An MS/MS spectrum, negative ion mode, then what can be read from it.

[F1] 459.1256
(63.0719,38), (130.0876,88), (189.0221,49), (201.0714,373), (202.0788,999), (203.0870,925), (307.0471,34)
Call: Fragments with one fitting formula: 130.0876 C6H12NO2-. Ranked ion formulas (unconfirmed): C18H23N2O12- 0.59. Top candidate: [M-H]- of C18H24N2O12. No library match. Elutes at 2.3 min. Energy setting: 40.

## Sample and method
MS platform: Thermo Orbitrap Exploris 120
Run type: pooled QC
This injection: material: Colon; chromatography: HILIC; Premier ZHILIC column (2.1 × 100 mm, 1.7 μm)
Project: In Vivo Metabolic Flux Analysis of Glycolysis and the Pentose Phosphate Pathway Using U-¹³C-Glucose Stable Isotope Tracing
